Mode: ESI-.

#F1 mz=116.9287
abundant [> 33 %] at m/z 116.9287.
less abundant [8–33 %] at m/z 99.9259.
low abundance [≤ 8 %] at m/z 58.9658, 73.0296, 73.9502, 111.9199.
Likely inorganic or metal-containing ion. Eluted at 14.1 min. CE 77.

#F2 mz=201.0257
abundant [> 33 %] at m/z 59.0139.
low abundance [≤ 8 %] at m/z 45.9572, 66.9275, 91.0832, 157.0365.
Ranked ion formulas (unconfirmed): C5H13O4S2- 0.11. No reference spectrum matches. Eluted at 14.1 min. CE 77.

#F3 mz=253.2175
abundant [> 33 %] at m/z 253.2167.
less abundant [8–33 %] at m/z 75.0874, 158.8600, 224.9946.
Ion formula C16H29O2-; adduct and structure open. Eluted at 14.1 min. CE 77.

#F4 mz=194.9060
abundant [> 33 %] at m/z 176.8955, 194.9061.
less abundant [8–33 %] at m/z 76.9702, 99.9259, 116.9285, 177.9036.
Likely inorganic or metal-containing ion. Eluted at 14.1 min. CE 77.

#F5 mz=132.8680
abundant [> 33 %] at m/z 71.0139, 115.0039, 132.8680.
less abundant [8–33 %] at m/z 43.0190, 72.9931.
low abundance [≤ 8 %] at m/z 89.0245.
No confident formula. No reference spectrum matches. The spectrum may be mixed. Eluted at 14.1 min. CE 77.

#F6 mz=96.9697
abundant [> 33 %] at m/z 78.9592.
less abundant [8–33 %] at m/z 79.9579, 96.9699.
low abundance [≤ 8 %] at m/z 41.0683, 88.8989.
Neutral losses: H2O to 78.9592. Best ion formula, uncertain: CH2ClO3-. This scan alone may not settle the call. Eluted at 14.1 min. CE 77.
Possible structures for CH3ClO3 [M-H]- (probability): 0.21 chloromethanetriol, OC(O)(O)Cl; 0.79 none of these

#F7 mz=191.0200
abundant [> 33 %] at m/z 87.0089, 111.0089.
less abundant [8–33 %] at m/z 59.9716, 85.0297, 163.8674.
Assigned ions: 111.0089 C5H3O3-, 87.0089 C3H3O3-, 85.0297 C4H5O2-. Likely Citric acid, O=C(O)CC(O)(CC(=O)O)C(=O)O or a close isomer (C6H8O7, [M-H]-). Eluted at 14.1 min. CE 77.
Possible structures for C6H8O7 [M-H]- (probability): 0.48 Citric acid, O=C(O)CC(O)(CC(=O)O)C(=O)O; 0.12 2-(dioxiran-3-ylmethyl)-2-hydroxybutanedioic acid, O=C(O)CC(O)(CC1OO1)C(=O)O; 0.03 Glucaro-1,4-lactone, O=C1OC(C(O)C(=O)O)C(O)C1O; 0.37 none of these

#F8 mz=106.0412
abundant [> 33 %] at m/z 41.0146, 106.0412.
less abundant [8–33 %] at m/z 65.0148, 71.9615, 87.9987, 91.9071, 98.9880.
Likely formula C5H5N3 ([M-H]-, ion C5H4N3-). Eluted at 14.1 min. CE 77.

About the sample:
Species: Escherichia coli
Acquired on: Thermo Orbitrap Exploris 240
Strain: clinical isolate
Dose: 4x MIC
Material: bacterial cell pellet
Time: 2 h
Project: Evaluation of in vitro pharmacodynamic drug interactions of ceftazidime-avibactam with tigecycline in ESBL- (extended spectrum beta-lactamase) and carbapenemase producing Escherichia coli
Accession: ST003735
